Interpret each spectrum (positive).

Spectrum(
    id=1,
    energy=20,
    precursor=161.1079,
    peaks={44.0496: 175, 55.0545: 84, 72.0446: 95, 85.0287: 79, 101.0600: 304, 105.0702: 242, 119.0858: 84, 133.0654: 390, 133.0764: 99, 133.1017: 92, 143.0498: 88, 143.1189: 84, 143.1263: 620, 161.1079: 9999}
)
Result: Tentative composition C10H13N2+.

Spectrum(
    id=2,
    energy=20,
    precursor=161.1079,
    peaks={44.0496: (482, "C2H6N+"), 69.0702: (450, "C5H9+ (C5H4N2 lost)"), 90.0553: 263, 91.0549: (121, "C7H7+ (C3H6N2 lost)"), 91.0587: 258, 93.0703: (100, "C7H9+ (C3H4N2 lost)"), 101.0600: 95, 105.0702: (220, "C8H9+ (C2H4N2 lost)"), 133.0653: 315, 133.1019: 174, 134.0970: (108, "C9H12N+ (HCN lost)"), 143.0904: 156, 144.0814: (105, "C10H10N+ (NH3 lost)"), 161.1079: (9999, "C10H13N2+ precursor")}
)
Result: Tentative composition C10H13N2+. (p = 0.73).
Ranked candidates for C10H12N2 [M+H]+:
  diisocyanomethylidenecycloheptane, [C-]#[N+]C([N+]#[C-])=C1CCCCCC1 14%
  other 86%

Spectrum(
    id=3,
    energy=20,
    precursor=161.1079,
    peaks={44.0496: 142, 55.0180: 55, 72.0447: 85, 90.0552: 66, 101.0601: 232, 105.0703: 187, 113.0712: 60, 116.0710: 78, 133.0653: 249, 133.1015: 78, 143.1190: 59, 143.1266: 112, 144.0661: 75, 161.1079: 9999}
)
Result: Tentative composition C10H13N2+.

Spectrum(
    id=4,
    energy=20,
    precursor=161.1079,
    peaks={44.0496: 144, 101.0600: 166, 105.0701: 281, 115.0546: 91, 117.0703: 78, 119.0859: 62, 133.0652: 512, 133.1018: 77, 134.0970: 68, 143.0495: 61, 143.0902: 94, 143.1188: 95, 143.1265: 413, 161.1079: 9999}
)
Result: Tentative composition C10H13N2+.

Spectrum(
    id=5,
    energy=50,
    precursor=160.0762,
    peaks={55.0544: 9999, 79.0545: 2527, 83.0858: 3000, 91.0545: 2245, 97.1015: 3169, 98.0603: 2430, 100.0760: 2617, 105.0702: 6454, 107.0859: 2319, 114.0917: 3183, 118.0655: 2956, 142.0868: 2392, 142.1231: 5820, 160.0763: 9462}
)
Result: Tentative composition C10H10NO+.

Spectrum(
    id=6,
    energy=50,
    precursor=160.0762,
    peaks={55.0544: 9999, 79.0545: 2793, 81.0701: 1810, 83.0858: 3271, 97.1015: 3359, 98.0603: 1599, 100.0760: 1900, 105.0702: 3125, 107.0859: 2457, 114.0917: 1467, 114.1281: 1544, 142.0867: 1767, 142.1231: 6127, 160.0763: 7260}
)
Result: Tentative composition C10H10NO+.

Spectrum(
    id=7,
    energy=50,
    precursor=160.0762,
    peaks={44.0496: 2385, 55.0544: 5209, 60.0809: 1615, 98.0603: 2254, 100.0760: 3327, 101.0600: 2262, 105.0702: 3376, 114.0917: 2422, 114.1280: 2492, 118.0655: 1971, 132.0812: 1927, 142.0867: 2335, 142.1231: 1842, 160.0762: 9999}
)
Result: Likely formula C10H9NO ([M+H]+, ion C10H10NO+).

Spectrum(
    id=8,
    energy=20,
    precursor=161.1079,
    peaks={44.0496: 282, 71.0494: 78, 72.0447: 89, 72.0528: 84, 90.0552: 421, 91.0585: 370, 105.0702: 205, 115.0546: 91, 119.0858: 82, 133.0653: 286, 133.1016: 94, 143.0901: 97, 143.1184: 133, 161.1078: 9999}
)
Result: Tentative composition C10H13N2+.

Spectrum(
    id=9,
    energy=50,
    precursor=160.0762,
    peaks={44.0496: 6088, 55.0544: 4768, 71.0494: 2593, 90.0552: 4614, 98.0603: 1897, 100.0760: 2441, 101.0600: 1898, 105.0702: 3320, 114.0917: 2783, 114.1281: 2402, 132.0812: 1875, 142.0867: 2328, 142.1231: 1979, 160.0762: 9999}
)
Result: Tentative composition C10H10NO+. A better scan would help confirm this.

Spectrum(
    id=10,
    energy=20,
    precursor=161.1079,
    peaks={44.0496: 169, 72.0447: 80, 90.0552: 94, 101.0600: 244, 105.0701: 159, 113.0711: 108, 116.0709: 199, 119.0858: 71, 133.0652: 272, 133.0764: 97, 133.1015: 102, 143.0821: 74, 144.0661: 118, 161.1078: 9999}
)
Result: The ion is C10H13N2+. A better scan would help confirm this.

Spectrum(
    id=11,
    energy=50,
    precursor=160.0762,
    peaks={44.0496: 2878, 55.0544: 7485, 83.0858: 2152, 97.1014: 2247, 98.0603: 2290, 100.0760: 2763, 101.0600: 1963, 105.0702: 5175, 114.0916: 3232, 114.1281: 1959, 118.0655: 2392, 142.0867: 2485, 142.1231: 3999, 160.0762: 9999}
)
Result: Tentative composition C10H10NO+.

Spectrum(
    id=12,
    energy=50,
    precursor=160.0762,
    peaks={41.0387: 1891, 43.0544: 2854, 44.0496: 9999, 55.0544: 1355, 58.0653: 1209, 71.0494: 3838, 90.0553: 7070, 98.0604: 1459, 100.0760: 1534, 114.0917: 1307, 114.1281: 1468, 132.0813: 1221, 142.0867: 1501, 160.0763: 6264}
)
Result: The ion is C10H10NO+. A better scan would help confirm this.

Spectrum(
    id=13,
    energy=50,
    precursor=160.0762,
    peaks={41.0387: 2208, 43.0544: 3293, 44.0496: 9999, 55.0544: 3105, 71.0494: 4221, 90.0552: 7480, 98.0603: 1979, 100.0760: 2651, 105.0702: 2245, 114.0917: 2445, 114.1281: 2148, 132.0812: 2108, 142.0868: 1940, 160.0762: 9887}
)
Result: The ion is C10H10NO+. A better scan would help confirm this.

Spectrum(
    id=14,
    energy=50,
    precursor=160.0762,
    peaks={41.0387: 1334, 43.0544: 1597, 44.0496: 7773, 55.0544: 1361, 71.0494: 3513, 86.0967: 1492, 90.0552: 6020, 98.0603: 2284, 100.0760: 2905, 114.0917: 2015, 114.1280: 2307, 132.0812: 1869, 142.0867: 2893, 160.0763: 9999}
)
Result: The ion is C10H10NO+. A better scan would help confirm this.

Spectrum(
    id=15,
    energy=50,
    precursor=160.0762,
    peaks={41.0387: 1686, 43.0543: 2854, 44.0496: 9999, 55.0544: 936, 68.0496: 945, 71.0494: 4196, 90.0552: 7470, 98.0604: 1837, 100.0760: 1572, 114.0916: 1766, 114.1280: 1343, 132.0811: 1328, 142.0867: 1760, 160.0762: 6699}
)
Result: The ion is C10H10NO+. A better scan would help confirm this.

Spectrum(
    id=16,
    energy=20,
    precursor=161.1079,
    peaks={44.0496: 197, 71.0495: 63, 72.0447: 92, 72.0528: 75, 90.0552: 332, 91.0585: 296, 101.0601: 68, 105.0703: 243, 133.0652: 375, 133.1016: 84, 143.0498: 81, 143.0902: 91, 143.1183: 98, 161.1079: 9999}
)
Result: Tentative composition C10H13N2+.

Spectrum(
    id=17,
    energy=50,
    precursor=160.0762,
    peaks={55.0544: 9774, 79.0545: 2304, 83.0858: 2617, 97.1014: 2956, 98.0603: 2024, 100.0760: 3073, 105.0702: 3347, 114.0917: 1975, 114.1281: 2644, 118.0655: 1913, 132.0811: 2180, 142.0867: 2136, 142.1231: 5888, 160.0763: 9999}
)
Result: Tentative composition C10H10NO+.

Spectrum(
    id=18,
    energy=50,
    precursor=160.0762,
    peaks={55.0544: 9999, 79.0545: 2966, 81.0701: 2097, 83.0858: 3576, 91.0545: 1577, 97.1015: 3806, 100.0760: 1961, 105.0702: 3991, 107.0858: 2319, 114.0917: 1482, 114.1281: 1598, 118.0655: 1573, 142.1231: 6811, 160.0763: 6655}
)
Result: Tentative composition C10H10NO+.

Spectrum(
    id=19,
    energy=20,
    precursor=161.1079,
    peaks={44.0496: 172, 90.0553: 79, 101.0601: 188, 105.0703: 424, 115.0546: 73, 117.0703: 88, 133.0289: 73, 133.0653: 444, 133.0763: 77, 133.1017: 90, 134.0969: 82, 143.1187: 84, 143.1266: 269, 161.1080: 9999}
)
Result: Tentative composition C10H13N2+.

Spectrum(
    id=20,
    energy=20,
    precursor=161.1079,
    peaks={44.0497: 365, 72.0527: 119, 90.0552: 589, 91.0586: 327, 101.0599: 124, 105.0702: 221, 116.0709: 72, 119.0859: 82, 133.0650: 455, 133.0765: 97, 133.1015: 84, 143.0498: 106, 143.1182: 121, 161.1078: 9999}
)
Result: Tentative composition C10H13N2+.

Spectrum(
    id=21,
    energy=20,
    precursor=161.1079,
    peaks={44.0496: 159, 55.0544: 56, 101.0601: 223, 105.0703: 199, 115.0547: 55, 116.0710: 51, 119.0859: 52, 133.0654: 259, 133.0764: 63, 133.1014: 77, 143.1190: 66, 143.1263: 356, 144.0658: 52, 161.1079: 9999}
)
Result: Tentative composition C10H13N2+.

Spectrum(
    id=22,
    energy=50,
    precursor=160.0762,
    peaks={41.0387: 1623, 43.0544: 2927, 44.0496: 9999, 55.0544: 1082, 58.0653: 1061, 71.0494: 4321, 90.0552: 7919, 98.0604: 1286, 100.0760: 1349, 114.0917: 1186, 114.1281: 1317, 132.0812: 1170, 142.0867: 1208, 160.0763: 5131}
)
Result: The ion is C10H10NO+. A better scan would help confirm this.

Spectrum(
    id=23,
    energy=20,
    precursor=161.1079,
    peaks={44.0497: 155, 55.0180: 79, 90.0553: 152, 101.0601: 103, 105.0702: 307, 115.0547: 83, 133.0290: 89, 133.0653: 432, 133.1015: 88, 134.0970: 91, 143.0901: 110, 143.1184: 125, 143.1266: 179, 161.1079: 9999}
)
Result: Tentative composition C10H13N2+.

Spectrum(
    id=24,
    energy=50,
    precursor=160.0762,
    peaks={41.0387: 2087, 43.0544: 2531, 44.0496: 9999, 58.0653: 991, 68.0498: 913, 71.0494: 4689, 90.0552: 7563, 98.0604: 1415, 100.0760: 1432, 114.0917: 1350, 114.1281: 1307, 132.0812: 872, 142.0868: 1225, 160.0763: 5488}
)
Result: The ion is C10H10NO+. A better scan would help confirm this.

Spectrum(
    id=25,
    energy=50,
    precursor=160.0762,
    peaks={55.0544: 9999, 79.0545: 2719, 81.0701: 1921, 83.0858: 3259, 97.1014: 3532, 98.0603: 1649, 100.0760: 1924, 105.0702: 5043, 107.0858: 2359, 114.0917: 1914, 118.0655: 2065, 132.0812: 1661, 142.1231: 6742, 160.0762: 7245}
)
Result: Tentative composition C10H10NO+.

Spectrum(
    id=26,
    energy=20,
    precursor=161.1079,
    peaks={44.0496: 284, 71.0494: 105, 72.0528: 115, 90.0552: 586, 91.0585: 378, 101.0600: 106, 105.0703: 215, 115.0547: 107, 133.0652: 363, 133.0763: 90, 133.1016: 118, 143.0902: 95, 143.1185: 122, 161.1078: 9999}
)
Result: Tentative composition C10H13N2+.

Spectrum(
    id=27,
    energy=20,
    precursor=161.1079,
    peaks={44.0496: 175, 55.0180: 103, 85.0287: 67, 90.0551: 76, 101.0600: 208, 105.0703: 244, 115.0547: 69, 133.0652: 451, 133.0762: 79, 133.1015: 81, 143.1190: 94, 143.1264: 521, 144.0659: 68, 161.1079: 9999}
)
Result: Tentative composition C10H13N2+.

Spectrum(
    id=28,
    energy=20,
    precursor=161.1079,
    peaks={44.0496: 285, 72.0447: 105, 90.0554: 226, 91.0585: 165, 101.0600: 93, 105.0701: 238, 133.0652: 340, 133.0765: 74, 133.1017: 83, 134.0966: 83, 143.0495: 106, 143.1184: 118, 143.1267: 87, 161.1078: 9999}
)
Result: Tentative composition C10H13N2+.

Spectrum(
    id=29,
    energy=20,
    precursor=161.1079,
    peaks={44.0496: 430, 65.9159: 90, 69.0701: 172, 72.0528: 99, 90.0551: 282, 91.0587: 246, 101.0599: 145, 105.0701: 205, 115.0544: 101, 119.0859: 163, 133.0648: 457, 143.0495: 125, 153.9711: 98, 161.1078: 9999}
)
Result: The ion is C10H13N2+. A better scan would help confirm this.

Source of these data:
Instrument: Thermo Orbitrap Exploris 480
Clinical group: ME/CFS patient
Extract: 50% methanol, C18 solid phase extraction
Material: feces
Sample metadata: chromatography: Reversed phase; CORTECS UPLC T3 (50 x 2.1mm, 1.6um); sample source: Fecal sample; condition: MECFS
Data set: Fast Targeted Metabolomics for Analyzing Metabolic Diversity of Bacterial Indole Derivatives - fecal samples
